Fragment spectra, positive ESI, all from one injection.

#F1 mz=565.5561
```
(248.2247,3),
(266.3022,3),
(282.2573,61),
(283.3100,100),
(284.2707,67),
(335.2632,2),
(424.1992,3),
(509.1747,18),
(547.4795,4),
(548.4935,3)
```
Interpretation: Tentative composition C36H71N2O2+. The selected precursor is its M+2 isotope peak. Estimated probability 0.84. Eluted at 565 s.

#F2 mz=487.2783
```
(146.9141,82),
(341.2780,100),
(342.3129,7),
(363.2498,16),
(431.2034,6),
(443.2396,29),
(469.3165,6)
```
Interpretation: Tentative composition C23H45NaO7P+. This scan alone may not settle the call. Eluted at 542 s.

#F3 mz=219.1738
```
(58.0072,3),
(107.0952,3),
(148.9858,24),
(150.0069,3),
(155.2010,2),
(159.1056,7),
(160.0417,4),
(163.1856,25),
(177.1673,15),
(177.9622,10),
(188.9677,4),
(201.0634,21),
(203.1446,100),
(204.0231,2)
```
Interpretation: Tentative composition C15H23O+. This scan alone may not settle the call. Eluted at 550 s.

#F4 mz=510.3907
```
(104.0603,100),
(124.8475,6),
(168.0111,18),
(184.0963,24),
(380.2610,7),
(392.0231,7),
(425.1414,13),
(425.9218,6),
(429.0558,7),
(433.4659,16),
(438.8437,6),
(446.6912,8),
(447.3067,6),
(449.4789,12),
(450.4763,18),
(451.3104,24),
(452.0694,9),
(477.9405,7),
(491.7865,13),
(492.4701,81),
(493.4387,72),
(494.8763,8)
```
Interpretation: Tentative composition C26H57NO6P+. Eluted at 599 s.

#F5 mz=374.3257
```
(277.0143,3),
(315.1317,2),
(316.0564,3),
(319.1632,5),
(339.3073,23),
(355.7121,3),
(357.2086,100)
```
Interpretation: Tentative composition C21H44NO4+. This ion alone may not settle the call. Much of the strong signal is not assigned to this ion. Eluted at 591 s.

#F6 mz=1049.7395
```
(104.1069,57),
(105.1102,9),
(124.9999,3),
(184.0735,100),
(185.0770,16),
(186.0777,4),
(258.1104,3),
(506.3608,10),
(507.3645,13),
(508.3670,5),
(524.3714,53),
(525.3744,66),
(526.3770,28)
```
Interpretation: Tentative composition C52H109N2O14P2+. The selected precursor is its M+2 isotope peak. Estimated probability 0.66. Eluted at 541 s.

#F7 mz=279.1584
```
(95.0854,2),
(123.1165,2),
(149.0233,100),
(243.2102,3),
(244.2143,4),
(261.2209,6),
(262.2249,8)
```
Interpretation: C16H23O4+; most likely C16H22O4 as [M+H]+. No structure assigned. Class: Benzene and substituted derivatives. Estimated probability 0.98. Eluted at 485 s.
Possible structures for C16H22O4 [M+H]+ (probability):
Dibutyl phthalate, CCCCOC(=O)c1ccccc1C(=O)OCCCC: 30%
Diisobutyl phthalate, CC(C)COC(=O)c1ccccc1C(=O)OCC(C)C: 7%
MEHP, CCCCC(CC)COC(=O)c1ccccc1C(=O)O: 5%
none of these: 58%

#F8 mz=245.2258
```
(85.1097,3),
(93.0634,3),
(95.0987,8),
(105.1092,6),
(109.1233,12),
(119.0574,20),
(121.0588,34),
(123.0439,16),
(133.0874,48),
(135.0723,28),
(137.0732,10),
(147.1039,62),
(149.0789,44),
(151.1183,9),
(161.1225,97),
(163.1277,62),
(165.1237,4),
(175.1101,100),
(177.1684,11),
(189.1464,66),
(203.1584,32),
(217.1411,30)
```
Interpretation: Tentative composition C18H29+. This ion alone may not settle the call. Much of the strong signal is not assigned to this ion. Eluted at 499 s.

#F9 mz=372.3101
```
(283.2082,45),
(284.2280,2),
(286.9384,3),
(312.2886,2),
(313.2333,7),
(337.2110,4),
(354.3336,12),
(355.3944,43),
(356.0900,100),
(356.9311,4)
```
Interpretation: Tentative composition C21H42NO4+. Much of the strong signal is not assigned to this ion. Eluted at 522 s.

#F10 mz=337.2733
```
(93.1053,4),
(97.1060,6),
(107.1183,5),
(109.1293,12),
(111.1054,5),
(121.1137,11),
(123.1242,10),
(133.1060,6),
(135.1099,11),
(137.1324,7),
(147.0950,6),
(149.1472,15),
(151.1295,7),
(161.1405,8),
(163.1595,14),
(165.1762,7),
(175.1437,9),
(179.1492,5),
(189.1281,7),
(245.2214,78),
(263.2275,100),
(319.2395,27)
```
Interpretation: Tentative composition C21H37O3+. Much of the strong signal is not assigned to this ion. Eluted at 509 s.

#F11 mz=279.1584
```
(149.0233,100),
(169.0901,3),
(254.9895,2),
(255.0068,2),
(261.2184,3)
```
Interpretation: C16H23O4+; most likely C16H22O4 as [M+H]+. No structure assigned. Class: Benzene and substituted derivatives. Estimated probability 0.77. Eluted at 553 s.
Possible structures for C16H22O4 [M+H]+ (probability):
Dibutyl phthalate, CCCCOC(=O)c1ccccc1C(=O)OCCCC: 27%
Diisobutyl phthalate, CC(C)COC(=O)c1ccccc1C(=O)OCC(C)C: 9%
Octyl hydrogen phthalate, CCCCCCCCOC(=O)c1ccccc1C(=O)O: 7%
none of these: 57%

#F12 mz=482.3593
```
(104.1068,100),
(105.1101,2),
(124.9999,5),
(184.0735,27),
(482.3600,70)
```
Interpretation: Probably LPC O-16:0, C24H52NO6P, as [M+H]+. Estimated probability 0.84. Eluted at 486 s.

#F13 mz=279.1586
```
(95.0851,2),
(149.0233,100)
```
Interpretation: C16H23O4+; most likely C16H22O4 as [M+H]+. No structure assigned. Class: Benzene and substituted derivatives. Estimated probability 0.99. Eluted at 532 s.
Possible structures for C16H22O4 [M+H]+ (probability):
Dibutyl phthalate, CCCCOC(=O)c1ccccc1C(=O)OCCCC: 30%
Diisobutyl phthalate, CC(C)COC(=O)c1ccccc1C(=O)OCC(C)C: 7%
MEHP, CCCCC(CC)COC(=O)c1ccccc1C(=O)O: 5%
none of these: 58%

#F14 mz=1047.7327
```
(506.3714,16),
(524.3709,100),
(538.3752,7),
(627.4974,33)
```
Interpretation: The ion is C52H109N2O14P2+. This scan alone may not settle the call. Much of the strong signal is not assigned to this ion. Eluted at 547 s.

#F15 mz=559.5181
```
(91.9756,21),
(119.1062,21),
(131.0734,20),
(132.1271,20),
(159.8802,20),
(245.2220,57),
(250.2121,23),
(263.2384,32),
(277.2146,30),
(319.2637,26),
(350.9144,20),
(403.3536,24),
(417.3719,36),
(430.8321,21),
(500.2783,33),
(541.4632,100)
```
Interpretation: Tentative composition C36H67N2O2+. This scan alone may not settle the call. Eluted at 498 s.

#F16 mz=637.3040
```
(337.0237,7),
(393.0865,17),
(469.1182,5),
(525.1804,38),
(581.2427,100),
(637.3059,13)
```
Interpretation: Losses from the precursor: C4H8 to 581.2427. Tentative formulas, best first: C27H50NaO15+ 0.40. Eluted at 486 s.

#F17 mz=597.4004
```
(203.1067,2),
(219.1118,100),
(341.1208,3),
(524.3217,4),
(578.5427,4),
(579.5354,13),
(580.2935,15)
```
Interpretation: Tentatively Cn1c(=O)n(Cc2cc(C(C)(C)C)c(O)c(C(C)(C)C)c2)c(=O)n(Cc2cc(C(C)(C)C)c(O)c(C(C)(C)C)c2)c1=O (C34H49N3O5, [M+NH4]+). This ion alone may not settle the call. Estimated probability 0.58. Eluted at 557 s.

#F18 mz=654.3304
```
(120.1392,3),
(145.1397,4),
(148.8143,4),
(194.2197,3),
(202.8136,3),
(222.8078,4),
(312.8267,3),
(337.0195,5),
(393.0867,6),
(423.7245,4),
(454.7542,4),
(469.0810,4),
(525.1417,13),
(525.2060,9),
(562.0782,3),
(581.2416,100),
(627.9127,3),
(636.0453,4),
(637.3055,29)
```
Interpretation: Losses from the precursor: NH3 to 637.3055. Tentative composition C33H54NO8P2+. This spectrum alone may not be enough to confirm it. Estimated probability 0.68. Eluted at 474 s.
Possible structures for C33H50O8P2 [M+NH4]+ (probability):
CC(C)(C)c1ccc(OP2(=O)OCC3(CO2)COP(=O)(Oc2ccc(C(C)(C)C)cc2C(C)(C)C)OC3)c(C(C)(C)C)c1: 34%
none of these: 66%

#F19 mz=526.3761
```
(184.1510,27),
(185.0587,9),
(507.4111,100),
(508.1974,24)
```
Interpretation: Tentative composition C26H55NO7P+. The selected precursor is its M+2 isotope peak. Eluted at 537 s.

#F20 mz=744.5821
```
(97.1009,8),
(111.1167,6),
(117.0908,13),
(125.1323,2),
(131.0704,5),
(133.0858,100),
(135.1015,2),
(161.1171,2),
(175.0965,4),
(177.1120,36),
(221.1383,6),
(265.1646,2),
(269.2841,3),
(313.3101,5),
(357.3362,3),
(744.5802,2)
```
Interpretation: Main product ions: 177.1120 C8H17O4+, 133.0858 C6H13O3+, 117.0908 C6H13O2+. Tentatively CCCCCCCCCCCCCCCCOCCOCCOCCOCCOCCOCCOCCOCCOCCOCCOCCO or a related isomer (C38H78O12, [M+NH4]+). Class: Organooxygen compounds. Estimated probability 0.62. Eluted at 582 s.
Possible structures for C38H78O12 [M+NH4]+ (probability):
CCCCCCCCCCCCCCCCOCCOCCOCCOCCOCCOCCOCCOCCOCCOCCOCCO: 62%
none of these: 38%

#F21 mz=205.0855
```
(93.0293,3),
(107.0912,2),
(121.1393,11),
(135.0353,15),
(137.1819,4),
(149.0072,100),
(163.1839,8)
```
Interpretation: Tentative composition C12H13O3+. This scan alone may not settle the call. Much of the strong signal is not assigned to this ion. Eluted at 579 s.

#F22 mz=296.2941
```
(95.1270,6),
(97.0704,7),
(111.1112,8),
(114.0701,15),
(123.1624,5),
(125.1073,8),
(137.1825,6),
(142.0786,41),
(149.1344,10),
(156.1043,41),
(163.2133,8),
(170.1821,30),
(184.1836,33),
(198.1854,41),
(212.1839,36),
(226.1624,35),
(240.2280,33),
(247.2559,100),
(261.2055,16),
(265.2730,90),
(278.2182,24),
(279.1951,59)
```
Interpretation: Tentative composition C19H38NO+. This scan alone may not settle the call. Much of the strong signal is not assigned to this ion. Eluted at 595 s.

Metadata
Organism or sample type: Homo sapiens
Study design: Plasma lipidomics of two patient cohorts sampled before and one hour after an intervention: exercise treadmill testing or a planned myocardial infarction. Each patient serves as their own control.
Run details: method: LC-MS positive mode, Orbitrap Velos, CSH column; material: plasma; extract: modified Folch chloroform/methanol
Title: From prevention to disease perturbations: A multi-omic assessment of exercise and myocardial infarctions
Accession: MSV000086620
